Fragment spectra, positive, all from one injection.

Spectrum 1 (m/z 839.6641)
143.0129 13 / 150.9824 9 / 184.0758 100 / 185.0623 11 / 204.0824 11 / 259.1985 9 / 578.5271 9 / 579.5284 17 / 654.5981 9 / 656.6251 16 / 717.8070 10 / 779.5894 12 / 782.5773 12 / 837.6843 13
Probably PC O-40:5, C48H88NO7P, as [M+NH4]+. Retention 8.0 min.
Peak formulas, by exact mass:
- 779.5894: C46H84O7P+ loss of C2H8N2
- 578.5271: C33H73NO4P+
- 259.1985: C13H27N2O3+

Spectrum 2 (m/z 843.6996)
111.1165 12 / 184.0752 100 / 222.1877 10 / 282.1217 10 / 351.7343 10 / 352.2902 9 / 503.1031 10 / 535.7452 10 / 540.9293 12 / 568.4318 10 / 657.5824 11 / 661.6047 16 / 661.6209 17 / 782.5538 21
Tentatively the lipid PC O-40:3 (C48H92NO7P, [M+NH4]+). A better scan would help confirm this. Retention 8.0 min.
Peak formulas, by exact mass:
- 568.4318: C29H63NO7P+
- 111.1165: C8H15+

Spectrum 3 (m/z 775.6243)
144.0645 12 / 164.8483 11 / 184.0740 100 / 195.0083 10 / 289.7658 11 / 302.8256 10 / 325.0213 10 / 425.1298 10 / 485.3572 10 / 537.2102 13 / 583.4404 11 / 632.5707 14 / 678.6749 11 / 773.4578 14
Best ion formula, uncertain: C43H88N2O7P+. Retention 8.1 min.
Peak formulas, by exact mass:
- 632.5707: C37H79NO4P+
- 583.4404: C29H64N2O7P+
- 144.0645: C6H10NO3+

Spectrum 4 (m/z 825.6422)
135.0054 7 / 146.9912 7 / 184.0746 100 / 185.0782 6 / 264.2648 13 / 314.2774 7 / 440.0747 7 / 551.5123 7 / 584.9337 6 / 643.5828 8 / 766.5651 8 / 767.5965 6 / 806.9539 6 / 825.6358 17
Best ion formula, uncertain: C47H90N2O7P+. Retention 8.2 min.
Peak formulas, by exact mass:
- 825.6358: C47H90N2O7P+ (precursor)
- 767.5965: C45H84O7P+ loss of C2H6N2
- 766.5651: C44H81NO7P+ loss of C3H9N

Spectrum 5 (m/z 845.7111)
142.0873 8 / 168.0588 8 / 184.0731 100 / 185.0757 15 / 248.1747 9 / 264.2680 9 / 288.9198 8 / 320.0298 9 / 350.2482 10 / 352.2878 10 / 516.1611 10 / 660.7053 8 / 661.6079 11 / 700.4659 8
Tentatively the lipid PC O-40:2 (C48H94NO7P, [M+NH4]+). Retention 8.2 min.
Peak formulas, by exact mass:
- 660.7053: C45H90NO+
- 350.2482: C24H32NO+
- 264.2680: C18H34N+

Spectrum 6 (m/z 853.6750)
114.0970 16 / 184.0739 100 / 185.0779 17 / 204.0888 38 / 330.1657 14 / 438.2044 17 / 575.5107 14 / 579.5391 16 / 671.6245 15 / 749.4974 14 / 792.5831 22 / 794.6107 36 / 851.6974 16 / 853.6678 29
Best ion formula, uncertain: C47H95N2NaO7P+. A better scan would help confirm this. Retention 8.5 min.

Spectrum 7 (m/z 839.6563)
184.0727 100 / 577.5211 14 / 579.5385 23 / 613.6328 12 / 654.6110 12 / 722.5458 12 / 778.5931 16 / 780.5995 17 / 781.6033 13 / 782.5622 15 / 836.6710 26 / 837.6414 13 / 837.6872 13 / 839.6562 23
Tentatively the lipid PC O-40:5 (C48H88NO7P, [M+NH4]+). A better scan would help confirm this. Retention 8.5 min.
Peak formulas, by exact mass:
- 839.6562: C48H92N2O7P+ (precursor)
- 781.6033: C46H86O7P+ loss of C2H6N2
- 722.5458: C42H77NO6P+
- 613.6328: C42H81N2+

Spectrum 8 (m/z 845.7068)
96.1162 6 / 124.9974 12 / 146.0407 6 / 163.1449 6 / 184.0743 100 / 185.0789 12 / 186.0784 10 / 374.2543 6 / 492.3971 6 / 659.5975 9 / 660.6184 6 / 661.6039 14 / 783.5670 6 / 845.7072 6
C48H98N2O7P+; most likely C48H94NO7P as [M+NH4]+. No structure assigned. Retention 8.6 min.
Peak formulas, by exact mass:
- 845.7072: C48H98N2O7P+ (precursor)
- 163.1449: C7H19N2O2+
- 124.9974: C4HN2O3+

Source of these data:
Acquired on: maXis
This injection: run type: blank
Project: 3D WinCF Tubes
Tags: cystic fibrosis
